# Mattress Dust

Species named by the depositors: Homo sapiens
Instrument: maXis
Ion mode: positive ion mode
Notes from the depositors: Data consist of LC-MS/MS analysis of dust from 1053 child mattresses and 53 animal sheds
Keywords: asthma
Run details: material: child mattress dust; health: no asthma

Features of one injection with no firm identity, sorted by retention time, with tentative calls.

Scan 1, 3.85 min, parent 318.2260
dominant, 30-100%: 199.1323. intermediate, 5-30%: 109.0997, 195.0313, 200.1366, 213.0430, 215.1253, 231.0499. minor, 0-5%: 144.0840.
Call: Candidate ion formulas, none certain: C16H32NO5+ (score 0.44, explains 53%).

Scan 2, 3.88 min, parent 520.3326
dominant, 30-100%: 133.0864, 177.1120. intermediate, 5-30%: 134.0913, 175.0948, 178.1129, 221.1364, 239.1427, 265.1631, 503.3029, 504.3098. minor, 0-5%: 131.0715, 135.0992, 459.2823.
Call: [M+NH4]+ of C22H46O12, probably undecaethylene glycol, OCCOCCOCCOCCOCCOCCOCCOCCOCCOCCOCCO. Class: Organooxygen compounds.
Peak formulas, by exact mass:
503.3029: C22H47O12+ loss of NH3
265.1631: C12H25O6+
239.1427: C17H19O+
221.1364: C10H21O5+
175.0948: C8H15O4+
131.0715: C6H11O3+
Candidates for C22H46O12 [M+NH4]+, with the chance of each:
undecaethylene glycol, OCCOCCOCCOCCOCCOCCOCCOCCOCCOCCOCCO 0.85
something else 0.15

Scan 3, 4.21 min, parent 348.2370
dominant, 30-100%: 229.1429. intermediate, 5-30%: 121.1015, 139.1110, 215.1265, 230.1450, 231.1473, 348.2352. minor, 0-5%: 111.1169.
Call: Best ion formula, uncertain: C17H34NO6+.
Peak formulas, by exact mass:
348.2352: precursor
229.1429: C12H21O4+ loss of C5H13NO2
215.1265: C11H19O4+ loss of C6H15NO2
139.1110: C9H15O+
121.1015: C9H13+
111.1169: C8H15+

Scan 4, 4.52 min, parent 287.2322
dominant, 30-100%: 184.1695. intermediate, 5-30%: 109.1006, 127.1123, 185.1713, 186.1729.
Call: [M+H]+ of C15H30N2O3, probably carboxymethyl-dimethyl-[3-(octanoylamino)propyl]azanium, CCCCCCCC(=O)NCCC[N+](C)(C)CC(=O)[O-].
Peak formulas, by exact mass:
184.1695: C11H22NO+ loss of C4H9NO2
127.1123: C8H15O+ loss of C7H16N2O2
109.1006: C8H13+ loss of C7H18N2O3
Candidates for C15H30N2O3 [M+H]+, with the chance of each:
carboxymethyl-dimethyl-[3-(octanoylamino)propyl]azanium, CCCCCCCC(=O)NCCC[N+](C)(C)CC(=O)[O-] 0.82
something else 0.18

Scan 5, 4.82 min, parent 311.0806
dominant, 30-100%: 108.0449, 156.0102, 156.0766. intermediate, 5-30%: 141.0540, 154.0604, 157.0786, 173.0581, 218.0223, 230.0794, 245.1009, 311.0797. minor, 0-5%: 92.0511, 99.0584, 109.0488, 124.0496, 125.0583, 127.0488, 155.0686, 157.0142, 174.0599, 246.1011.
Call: [M+H]+ of C12H14N4O4S, probably Sulfadimethoxine, COc1cc(NS(=O)(=O)c2ccc(N)cc2)nc(OC)n1. Class: Benzene and substituted derivatives.
Peak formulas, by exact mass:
311.0797: precursor
245.1009: C12H13N4O2+ loss of H2O2S
218.0223: C6H8N3O4S+ loss of C6H7N
156.0766: C6H10N3O2+ loss of C6H5NO2S
156.0102: C6H6NO2S+ loss of C6H9N3O2
154.0604: C6H8N3O2+ loss of C6H7NO2S
141.0540: C7H9O3+ loss of C5H6N4OS
127.0488: C5H7N2O2+ loss of C7H8N2O2S
108.0449: C6H6NO+
Candidates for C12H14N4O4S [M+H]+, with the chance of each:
Sulfadimethoxine, COc1cc(NS(=O)(=O)c2ccc(N)cc2)nc(OC)n1 0.78
sulphamoprine, COc1cc(OC)nc(NS(=O)(=O)c2ccc(N)cc2)n1 0.09
Sulfadoxine, COc1ncnc(NS(=O)(=O)c2ccc(N)cc2)c1OC 0.05
something else 0.08

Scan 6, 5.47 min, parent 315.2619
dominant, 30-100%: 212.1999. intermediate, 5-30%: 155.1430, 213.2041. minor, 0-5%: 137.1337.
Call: [M+H]+ of C17H34N2O3; best candidate, uncertain: 2-[3-(decanoylamino)propyl-dimethylazaniumyl]acetate, CCCCCCCCCC(=O)NCCC[N+](C)(C)CC(=O)[O-].
Peak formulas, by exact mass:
212.1999: C13H26NO+ loss of C4H9NO2
155.1430: C10H19O+ loss of C7H16N2O2
Candidates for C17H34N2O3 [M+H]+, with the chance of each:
2-[3-(decanoylamino)propyl-dimethylazaniumyl]acetate, CCCCCCCCCC(=O)NCCC[N+](C)(C)CC(=O)[O-] 0.54
something else 0.46

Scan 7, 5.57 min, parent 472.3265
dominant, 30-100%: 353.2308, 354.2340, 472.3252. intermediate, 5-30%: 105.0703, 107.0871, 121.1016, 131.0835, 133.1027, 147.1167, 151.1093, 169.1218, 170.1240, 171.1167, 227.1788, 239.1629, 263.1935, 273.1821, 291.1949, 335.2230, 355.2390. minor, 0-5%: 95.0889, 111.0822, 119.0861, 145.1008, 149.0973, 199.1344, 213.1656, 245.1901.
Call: Low-mass fragments fit 121.1016 C9H13+, 107.0871 C8H11+, 105.0703 C8H9+.

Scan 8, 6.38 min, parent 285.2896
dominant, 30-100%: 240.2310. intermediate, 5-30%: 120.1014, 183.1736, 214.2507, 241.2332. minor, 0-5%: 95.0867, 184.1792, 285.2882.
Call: Likely N-[3-(Dimethylamino)propyl]dodecanamide, CCCCCCCCCCCC(=O)NCCCN(C)C or a close isomer (C17H36N2O, [M+H]+). Class: Fatty Acyls.
Peak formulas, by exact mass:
285.2882: precursor
240.2310: C15H30NO+ loss of C2H7N
214.2507: C14H32N+ loss of C3H5NO
183.1736: C12H23O+ loss of C5H14N2
Candidates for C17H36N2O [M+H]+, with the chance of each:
N-[3-(Dimethylamino)propyl]dodecanamide, CCCCCCCCCCCC(=O)NCCCN(C)C 0.89
something else 0.11

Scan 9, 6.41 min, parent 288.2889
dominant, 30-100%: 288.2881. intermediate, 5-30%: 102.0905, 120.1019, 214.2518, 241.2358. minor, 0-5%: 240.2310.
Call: The ion is C17H38NO2+.
Peak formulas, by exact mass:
288.2881: precursor
240.2310: C15H30NO+ loss of C2H8O
214.2518: C14H32N+ loss of C3H6O2
120.1019: C5H14NO2+ loss of C12H24
102.0905: C5H12NO+ loss of C12H26O

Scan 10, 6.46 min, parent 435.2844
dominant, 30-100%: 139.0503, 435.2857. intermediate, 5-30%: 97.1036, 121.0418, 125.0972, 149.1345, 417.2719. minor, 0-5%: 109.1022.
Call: Likely formula C24H38N2O5 ([M+H]+, ion C24H39N2O5+).
Peak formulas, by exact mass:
435.2857: precursor
417.2719: C24H37N2O4+ loss of H2O
139.0503: C6H7N2O2+
125.0972: C8H13O+
109.1022: C8H13+
Candidates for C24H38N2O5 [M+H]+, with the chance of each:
O=C(O)CCCCCCCCCCCCCCCCC(=O)Nc1ncccc1C(=O)O (in silico) 0.11
something else 0.89

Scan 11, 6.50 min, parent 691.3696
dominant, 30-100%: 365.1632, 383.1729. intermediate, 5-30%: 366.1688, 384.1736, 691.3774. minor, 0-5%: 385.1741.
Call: Candidate ion formulas, none certain: C37H55O12+ (score 0.14, explains 100%).

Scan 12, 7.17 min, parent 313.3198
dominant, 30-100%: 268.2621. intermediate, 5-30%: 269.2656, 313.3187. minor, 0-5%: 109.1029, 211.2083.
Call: Likely N-[3-(dimethylamino)propyl]tetradecanamide, CCCCCCCCCCCCCC(=O)NCCCN(C)C or a close isomer (C19H40N2O, [M+H]+). Class: Fatty Acyls.
Peak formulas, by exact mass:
313.3187: precursor
268.2621: C17H34NO+ loss of C2H7N
Candidates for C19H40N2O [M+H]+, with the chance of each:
N-[3-(dimethylamino)propyl]tetradecanamide, CCCCCCCCCCCCCC(=O)NCCCN(C)C 0.81
something else 0.19

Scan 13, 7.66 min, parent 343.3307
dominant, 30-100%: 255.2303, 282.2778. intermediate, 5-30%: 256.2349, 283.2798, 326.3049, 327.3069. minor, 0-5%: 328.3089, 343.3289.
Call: Likely formula C20H42N2O2 ([M+H]+, ion C20H43N2O2+).
Peak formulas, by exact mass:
343.3289: precursor
326.3049: C20H40NO2+ loss of NH3
282.2778: C18H36NO+ loss of C2H7NO
255.2303: C16H31O2+ loss of C4H12N2
Candidates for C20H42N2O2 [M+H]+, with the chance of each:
N-[2-(2-hydroxyethylamino)ethyl]hexadecanamide, CCCCCCCCCCCCCCCC(=O)NCCNCCO 0.30
CCCCCCCCCCCCCCCC(=O)N(CCN)CCO (in silico) 0.09
something else 0.61

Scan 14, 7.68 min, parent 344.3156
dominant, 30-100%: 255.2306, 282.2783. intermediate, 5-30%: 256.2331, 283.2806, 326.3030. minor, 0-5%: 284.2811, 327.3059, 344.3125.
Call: Best ion formula, uncertain: C20H42NO3+.
Peak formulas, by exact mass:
344.3125: precursor
326.3030: C20H40NO2+ loss of H2O
282.2783: C18H36NO+ loss of C2H6O2
255.2306: C16H31O2+ loss of C4H11NO

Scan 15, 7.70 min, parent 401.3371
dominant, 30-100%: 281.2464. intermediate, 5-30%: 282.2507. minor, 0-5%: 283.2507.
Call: Likely formula C22H44N2O4 ([M+H]+, ion C22H45N2O4+).
Peak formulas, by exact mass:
281.2464: C18H33O2+ loss of C4H12N2O2
Candidates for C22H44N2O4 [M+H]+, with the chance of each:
CCCCCCCCCCCCCCCC(=O)NCCN(CCO)CC(=O)O 0.46
something else 0.54

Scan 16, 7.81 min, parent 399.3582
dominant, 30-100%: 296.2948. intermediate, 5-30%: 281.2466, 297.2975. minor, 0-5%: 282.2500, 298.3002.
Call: Likely pendecamaine, CCCCCCCCCCCCCCCC(=O)NCCC[N+](C)(C)CC(=O)[O-] or a close isomer (C23H46N2O3, [M+H]+). Class: Carboxylic acids and derivatives.
Peak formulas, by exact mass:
296.2948: C19H38NO+ loss of C4H9NO2
281.2466: C18H33O2+ loss of C5H14N2O
Candidates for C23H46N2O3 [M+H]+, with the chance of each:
pendecamaine, CCCCCCCCCCCCCCCC(=O)NCCC[N+](C)(C)CC(=O)[O-] 0.80
something else 0.20

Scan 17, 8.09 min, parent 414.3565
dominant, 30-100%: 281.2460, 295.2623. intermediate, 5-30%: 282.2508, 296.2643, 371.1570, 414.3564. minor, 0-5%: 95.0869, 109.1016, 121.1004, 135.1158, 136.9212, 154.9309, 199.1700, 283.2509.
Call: Best ion formula, uncertain: C24H48NO4+.
Peak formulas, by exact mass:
414.3564: precursor
295.2623: C19H35O2+ loss of C5H13NO2
281.2460: C18H33O2+ loss of C6H15NO2
109.1016: C8H13+
95.0869: C7H11+
Candidates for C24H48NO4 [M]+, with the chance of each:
2-(3-acetyloxyheptadecanoyloxy)ethyl-trimethylazanium, CCCCCCCCCCCCCCC(CC(=O)OCC[N+](C)(C)C)OC(C)=O 0.13
CCCCCCCCCCCCCC(CC(=O)OCC[N+](C)(C)C)OC(=O)CC 0.05
something else 0.82

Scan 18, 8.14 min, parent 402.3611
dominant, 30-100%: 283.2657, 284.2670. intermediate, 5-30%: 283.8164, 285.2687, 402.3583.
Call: Tentatively 2-hexadecanoyloxyethyl-bis(2-hydroxyethyl)-methylazanium, CCCCCCCCCCCCCCCC(=O)OCC[N+](C)(CCO)CCO or a related isomer (C23H48NO4, [M]+).
Peak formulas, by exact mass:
402.3583: precursor
283.2657: C18H35O2+ loss of C5H13NO2
Candidates, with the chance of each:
2-hexadecanoyloxyethyl-bis(2-hydroxyethyl)-methylazanium, CCCCCCCCCCCCCCCC(=O)OCC[N+](C)(CCO)CCO as [M]+ 0.70
2-[2-[2-(methylamino)ethoxy]ethoxy]ethyl hexadecanoate, CCCCCCCCCCCCCCCC(=O)OCCOCCOCCNC as [M+H]+ 0.05
something else 0.25

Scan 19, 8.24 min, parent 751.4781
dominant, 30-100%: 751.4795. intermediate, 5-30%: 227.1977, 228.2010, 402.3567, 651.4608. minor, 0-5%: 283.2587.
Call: The ion is C36H72NaO14+. This ion alone may not settle the call.
